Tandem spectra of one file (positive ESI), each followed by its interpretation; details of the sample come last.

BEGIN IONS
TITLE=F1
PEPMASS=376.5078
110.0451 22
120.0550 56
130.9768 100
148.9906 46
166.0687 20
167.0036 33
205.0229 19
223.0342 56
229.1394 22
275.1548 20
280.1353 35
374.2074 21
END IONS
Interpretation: Likely inorganic or metal-containing ion. A better scan would help confirm this. Confidence 0.78. It comes off at 4.2 min.

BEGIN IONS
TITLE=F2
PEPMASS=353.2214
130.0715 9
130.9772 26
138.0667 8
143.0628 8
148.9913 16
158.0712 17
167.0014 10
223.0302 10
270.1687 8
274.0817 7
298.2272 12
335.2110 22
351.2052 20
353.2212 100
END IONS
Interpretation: Losses from the precursor: H2O to 335.2110. No formula scored well. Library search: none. It comes off at 4.0 min.

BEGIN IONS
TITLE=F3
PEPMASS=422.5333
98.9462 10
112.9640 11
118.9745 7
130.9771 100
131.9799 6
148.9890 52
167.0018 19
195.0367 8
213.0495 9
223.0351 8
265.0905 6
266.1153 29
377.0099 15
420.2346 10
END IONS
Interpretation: Likely inorganic or metal-containing ion. A better scan would help confirm this. Confidence 0.77. It comes off at 4.1 min.

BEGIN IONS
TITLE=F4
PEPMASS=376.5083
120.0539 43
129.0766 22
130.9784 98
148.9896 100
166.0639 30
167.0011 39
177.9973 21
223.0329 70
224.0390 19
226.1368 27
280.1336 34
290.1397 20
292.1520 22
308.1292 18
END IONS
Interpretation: Likely inorganic or metal-containing ion. A better scan would help confirm this. Confidence 0.74. It comes off at 4.2 min.

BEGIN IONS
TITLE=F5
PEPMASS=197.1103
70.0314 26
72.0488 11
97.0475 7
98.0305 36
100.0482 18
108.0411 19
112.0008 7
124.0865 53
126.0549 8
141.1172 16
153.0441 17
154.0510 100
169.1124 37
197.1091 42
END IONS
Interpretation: No formula scored well. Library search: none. It comes off at 3.9 min.

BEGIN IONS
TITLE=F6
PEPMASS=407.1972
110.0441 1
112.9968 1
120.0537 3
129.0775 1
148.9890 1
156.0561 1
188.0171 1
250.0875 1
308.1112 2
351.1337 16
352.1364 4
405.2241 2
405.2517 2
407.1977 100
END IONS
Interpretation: Losses from the precursor: C4H8 to 351.1337. Low-mass fragments fit 156.0561 C9H6N3+. No formula scored well. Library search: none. It comes off at 4.0 min.

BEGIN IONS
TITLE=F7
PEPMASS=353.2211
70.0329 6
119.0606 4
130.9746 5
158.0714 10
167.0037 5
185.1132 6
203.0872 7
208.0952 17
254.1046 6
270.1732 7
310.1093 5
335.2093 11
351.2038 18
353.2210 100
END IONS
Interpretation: Losses from the precursor: H2O to 335.2093. Low-mass fragments fit 119.0606 C7H7N2+. No formula scored well. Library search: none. It comes off at 4.0 min.

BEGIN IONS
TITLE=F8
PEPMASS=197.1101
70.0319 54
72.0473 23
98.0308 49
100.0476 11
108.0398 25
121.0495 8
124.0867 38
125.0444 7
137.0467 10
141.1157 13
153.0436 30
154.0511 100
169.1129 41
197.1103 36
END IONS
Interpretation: No formula scored well. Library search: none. It comes off at 4.0 min.

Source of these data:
Species: Staphylococcus sp.
MS platform: impact HD
Extract: SPE HLB, 100% MeOH elution
Setting: human skin isolate
Medium: TSB
Material: culture extract of skin isolate
Dataset: Human Skin Microbiome Isolates
